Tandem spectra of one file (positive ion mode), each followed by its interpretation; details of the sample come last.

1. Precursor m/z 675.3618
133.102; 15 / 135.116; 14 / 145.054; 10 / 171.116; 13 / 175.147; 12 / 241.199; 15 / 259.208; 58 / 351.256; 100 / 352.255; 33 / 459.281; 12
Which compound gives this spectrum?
Ion formula probably C33H55O14+. This scan alone may not settle the call. Elutes at 301 s.

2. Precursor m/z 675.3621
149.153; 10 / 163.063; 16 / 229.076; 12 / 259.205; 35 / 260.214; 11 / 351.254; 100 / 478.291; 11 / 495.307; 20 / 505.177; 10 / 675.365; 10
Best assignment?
Ion formula probably C33H55O14+. This scan alone may not settle the call. Estimated probability 0.75. Elutes at 302 s.
Peak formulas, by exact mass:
- 259.205: C18H27O+
- 351.254: C21H35O4+
- 495.307: C31H43O5+

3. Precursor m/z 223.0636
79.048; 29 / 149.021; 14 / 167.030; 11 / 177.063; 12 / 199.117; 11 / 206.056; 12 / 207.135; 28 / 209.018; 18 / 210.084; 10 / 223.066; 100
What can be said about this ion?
Reads as calcium adduct ion (CaC10H15O3+). This scan alone may not settle the call. Estimated probability 0.78. Elutes at 304 s.

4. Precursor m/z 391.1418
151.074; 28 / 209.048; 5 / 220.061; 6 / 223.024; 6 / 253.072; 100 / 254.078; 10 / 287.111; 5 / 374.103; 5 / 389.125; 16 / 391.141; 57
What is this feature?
Ion formula probably C20H23O8+. This scan alone may not settle the call. Estimated probability 0.86. Elutes at 305 s.
Peak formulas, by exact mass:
- 151.074: C9H11O2+
- 223.024: C10H7O6+
- 253.072: C12H13O6+
- 287.111: C13H19O7+
- 391.141: C20H23O8+ precursor

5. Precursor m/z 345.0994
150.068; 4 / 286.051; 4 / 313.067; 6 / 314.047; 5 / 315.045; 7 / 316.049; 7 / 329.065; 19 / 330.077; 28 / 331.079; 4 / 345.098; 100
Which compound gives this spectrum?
Ion formula probably C18H17O7+. Elutes at 305 s.

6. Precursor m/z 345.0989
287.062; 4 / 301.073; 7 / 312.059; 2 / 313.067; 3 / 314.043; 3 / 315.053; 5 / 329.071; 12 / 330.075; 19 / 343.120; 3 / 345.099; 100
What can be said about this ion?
C18H17O7+; most likely C18H16O7 as [M+H]+. No structure assigned. Elutes at 306 s.

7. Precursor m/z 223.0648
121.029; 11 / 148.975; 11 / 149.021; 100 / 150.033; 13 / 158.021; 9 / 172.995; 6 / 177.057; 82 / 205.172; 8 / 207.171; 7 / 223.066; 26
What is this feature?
Reads as calcium adduct ion (CaC10H15O3+). Estimated probability 0.57. Elutes at 307 s.

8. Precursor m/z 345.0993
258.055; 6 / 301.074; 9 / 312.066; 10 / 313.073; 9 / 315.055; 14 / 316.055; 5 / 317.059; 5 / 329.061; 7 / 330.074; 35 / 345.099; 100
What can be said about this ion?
C18H17O7+; most likely C18H16O7 as [M+H]+. No structure assigned. Elutes at 308 s.

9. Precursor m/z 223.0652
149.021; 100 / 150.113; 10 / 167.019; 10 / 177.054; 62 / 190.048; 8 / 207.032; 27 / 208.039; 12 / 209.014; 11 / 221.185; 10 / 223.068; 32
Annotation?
Reads as calcium adduct ion (CaC10H15O3+). Estimated probability 0.80. Elutes at 308 s.

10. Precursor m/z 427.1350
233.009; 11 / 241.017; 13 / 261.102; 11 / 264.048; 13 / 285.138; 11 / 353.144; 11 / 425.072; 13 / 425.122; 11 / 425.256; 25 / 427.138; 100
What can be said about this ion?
Ion formula probably C21H24NaO8+. This scan alone may not settle the call. Elutes at 309 s.

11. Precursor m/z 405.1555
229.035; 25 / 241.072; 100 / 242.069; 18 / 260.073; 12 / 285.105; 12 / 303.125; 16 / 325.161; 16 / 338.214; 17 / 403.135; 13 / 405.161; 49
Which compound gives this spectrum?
Ion formula C21H25O8+; adduct and structure open. This scan alone may not settle the call. Elutes at 311 s.

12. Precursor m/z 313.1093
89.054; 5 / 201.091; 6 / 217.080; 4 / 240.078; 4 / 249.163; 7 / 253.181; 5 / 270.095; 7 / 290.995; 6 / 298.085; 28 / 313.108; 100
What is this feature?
Ion formula C18H17O5+; adduct and structure open. This scan alone may not settle the call. Elutes at 312 s.

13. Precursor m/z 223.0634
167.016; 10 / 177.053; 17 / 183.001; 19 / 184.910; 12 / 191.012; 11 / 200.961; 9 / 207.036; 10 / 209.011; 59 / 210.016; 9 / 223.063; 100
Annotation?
Reads as iron adduct ion (FeC7H19O4+). This scan alone may not settle the call. Estimated probability 0.77. Elutes at 312 s.

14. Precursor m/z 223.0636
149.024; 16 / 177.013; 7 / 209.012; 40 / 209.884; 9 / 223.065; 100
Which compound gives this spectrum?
Reads as calcium adduct ion (CaC10H15O3+). This scan alone may not settle the call. Estimated probability 0.78. Elutes at 313 s.

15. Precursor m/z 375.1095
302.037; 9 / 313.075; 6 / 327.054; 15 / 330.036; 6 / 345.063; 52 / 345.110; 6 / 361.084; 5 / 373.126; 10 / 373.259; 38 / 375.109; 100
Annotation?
Ion formula C19H19O8+; adduct and structure open. This scan alone may not settle the call. Elutes at 314 s.

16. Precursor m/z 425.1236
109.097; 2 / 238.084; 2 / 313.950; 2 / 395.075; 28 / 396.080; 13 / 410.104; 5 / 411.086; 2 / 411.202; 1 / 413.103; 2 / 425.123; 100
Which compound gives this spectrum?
C21H22NaO8+; most likely C21H22O8 as [M+Na]+. No structure assigned. Likely class: Flavonoids. This scan alone may not settle the call. Estimated probability 0.79. Elutes at 314 s.
Peak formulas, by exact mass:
- 395.075: C19H16NaO8+ (loss of C2H6)
- 425.123: C21H22NaO8+ precursor

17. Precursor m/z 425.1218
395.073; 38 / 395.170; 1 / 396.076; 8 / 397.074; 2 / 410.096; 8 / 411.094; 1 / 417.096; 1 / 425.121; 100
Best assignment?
C21H22NaO8+; most likely C21H22O8 as [M+Na]+. No structure assigned. Likely class: Flavonoids. This scan alone may not settle the call. Estimated probability 0.80. Elutes at 316 s.
Peak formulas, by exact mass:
- 395.073: C19H16NaO8+ (loss of C2H6)
- 425.121: C21H22NaO8+ precursor

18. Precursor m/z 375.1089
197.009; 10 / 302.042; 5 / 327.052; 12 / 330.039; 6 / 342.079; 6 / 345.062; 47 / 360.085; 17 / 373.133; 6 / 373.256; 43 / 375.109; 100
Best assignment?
C19H19O8+; most likely C19H18O8 as [M+H]+. No structure assigned. This scan alone may not settle the call. Estimated probability 0.79. Elutes at 316 s.
Peak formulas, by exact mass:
- 327.052: C17H11O7+ (loss of C2H8O)
- 345.062: C17H13O8+ (loss of C2H6)
- 375.109: C19H19O8+ precursor

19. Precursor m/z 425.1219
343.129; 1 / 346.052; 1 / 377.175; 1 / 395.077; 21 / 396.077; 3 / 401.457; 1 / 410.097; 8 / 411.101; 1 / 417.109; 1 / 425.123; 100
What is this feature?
Ion formula C21H22NaO8+; adduct and structure open. This scan alone may not settle the call. Elutes at 317 s.

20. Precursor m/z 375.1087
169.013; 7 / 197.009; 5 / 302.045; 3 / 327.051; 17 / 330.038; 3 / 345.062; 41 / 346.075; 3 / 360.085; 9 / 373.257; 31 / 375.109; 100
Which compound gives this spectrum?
C19H19O8+; most likely C19H18O8 as [M+H]+. No structure assigned. Likely class: Flavonoids. Estimated probability 0.97. Elutes at 317 s.
Peak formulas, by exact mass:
- 169.013: C7H5O5+
- 197.009: C8H5O6+
- 327.051: C17H11O7+ (loss of C2H8O)
- 345.062: C17H13O8+ (loss of C2H6)
- 375.109: C19H19O8+ precursor
Ranked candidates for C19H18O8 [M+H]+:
- COc1ccc(O)cc1-c1cc(=O)c2c(O)c(OC)c(OC)c(OC)c2o1, p=0.11
- Gardenin D, COc1ccc(-c2cc(=O)c3c(O)c(OC)c(OC)c(OC)c3o2)cc1O, p=0.09
- 8-Methoxycirsilineol, COc1cc(-c2cc(=O)c3c(O)c(OC)c(OC)c(OC)c3o2)ccc1O, p=0.06
- none of these, p=0.74

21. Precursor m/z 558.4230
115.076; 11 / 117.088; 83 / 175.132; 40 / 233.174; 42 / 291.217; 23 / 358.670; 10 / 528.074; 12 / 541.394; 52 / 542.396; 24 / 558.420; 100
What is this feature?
Ion formula C27H60NO10+; adduct and structure open. Another ion of the same compound would help confirm this. Elutes at 320 s.

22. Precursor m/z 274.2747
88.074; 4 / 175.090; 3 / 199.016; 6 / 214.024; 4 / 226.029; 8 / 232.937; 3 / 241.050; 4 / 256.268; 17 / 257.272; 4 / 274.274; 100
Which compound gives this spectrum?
Ion formula probably C16H36NO2+. Elutes at 320 s.

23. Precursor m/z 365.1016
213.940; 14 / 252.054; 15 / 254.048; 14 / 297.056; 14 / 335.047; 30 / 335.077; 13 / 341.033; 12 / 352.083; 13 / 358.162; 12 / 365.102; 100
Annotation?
Ion formula C19H18NaO6+; adduct and structure open. This scan alone may not settle the call. Elutes at 320 s.

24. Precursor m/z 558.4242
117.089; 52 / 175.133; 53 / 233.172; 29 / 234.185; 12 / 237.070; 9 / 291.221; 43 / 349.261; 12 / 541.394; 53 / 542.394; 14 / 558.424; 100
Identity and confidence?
Ion formula C27H60NO10+; adduct and structure open. Another ion of the same compound would help confirm this. Elutes at 322 s.

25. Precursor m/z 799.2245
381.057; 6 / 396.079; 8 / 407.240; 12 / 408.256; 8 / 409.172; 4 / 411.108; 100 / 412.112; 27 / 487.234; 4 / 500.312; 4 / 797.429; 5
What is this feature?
Ion formula C40H40NaO16+; adduct and structure open. This scan alone may not settle the call. Estimated probability 0.96. Elutes at 323 s.

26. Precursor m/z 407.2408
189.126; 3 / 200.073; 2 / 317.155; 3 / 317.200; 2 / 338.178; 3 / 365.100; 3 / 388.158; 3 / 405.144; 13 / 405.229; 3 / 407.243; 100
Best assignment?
Formula: undetermined. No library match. Elutes at 323 s.

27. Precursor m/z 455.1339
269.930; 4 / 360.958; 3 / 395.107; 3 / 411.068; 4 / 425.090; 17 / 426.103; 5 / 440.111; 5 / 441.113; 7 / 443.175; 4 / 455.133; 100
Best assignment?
Ion formula probably C22H24NaO9+. This scan alone may not settle the call. Elutes at 331 s.

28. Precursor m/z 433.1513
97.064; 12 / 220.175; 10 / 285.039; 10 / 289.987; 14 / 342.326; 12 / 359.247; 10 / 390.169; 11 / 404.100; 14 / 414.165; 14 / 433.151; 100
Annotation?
Ion formula C22H25O9+; adduct and structure open. This scan alone may not settle the call. Elutes at 334 s.

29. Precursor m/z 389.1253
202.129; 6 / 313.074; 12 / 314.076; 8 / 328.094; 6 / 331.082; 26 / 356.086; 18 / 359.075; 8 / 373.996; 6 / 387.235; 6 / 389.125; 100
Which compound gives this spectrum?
Tentatively Artemetin, COc1ccc(-c2oc3cc(OC)c(OC)c(O)c3c(=O)c2OC)cc1OC or a related isomer (C20H20O8, [M+H]+). Elutes at 335 s.

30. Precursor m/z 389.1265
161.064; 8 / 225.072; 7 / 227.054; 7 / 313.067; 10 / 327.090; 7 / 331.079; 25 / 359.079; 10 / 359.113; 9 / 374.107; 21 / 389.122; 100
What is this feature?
Ion formula C20H21O8+; adduct and structure open. This scan alone may not settle the call. Elutes at 336 s.

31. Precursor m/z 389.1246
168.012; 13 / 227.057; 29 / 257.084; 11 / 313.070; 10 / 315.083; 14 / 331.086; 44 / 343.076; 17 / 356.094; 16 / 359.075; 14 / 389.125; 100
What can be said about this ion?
Ion formula C20H21O8+; adduct and structure open. This scan alone may not settle the call. Elutes at 337 s.

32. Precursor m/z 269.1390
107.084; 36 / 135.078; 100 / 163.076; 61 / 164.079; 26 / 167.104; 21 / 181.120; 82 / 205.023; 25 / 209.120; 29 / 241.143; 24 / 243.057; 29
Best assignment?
Ion formula probably C14H21O5+. Some main peaks are unassigned, so the spectrum may be mixed. Elutes at 340 s.

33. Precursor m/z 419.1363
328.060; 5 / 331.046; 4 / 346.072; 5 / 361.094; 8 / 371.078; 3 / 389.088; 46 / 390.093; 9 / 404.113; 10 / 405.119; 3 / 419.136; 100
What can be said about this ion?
Tentatively 7-Hydroxy-3,3',4',5,6,8-hexamethoxyflavone, COc1ccc(-c2oc3c(OC)c(O)c(OC)c(OC)c3c(=O)c2OC)cc1OC or a related isomer (C21H22O9, [M+H]+). Likely class: Flavonoids. Estimated probability 0.53. Elutes at 341 s.
Peak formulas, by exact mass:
- 331.046: C16H11O8+ (loss of C5H12O)
- 361.094: C18H17O8+ (loss of C3H6O)
- 371.078: C19H15O8+ (loss of C2H8O)
- 389.088: C19H17O9+ (loss of C2H6)
- 419.136: C21H23O9+ precursor
Ranked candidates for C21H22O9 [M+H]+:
- COc1ccc(-c2oc3c(OC)c(OC)c(OC)c(O)c3c(=O)c2OC)cc1OC, p=0.30
- Natsudaidain, COc1ccc(-c2oc3c(OC)c(OC)c(OC)c(OC)c3c(=O)c2O)cc1OC, p=0.07
- 7-Hydroxy-3,3',4',5,6,8-hexamethoxyflavone, COc1ccc(-c2oc3c(OC)c(O)c(OC)c(OC)c3c(=O)c2OC)cc1OC, p=0.05
- Gardenin A, COc1cc(-c2cc(=O)c3c(O)c(OC)c(OC)c(OC)c3o2)cc(OC)c1OC, p=0.03
- none of these, p=0.55

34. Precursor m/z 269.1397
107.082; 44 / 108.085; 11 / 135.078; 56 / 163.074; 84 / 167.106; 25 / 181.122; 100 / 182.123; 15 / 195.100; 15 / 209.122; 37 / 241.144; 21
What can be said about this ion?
C14H21O5+; most likely C14H20O5 as [M+H]+. No structure assigned. This scan alone may not settle the call. Estimated probability 0.73. Elutes at 342 s.
Peak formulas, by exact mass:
- 163.074: C10H11O2+
- 167.106: C10H15O2+
- 181.122: C11H17O2+ (loss of C3H4O3)
- 195.100: C11H15O3+ (loss of C3H6O2)
- 241.144: C13H21O4+ (loss of CO)

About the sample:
Organism: Citrus sinensis
Instrument: maXis 4G
Extract: ethanol (100%)
Material: leaf
Dataset: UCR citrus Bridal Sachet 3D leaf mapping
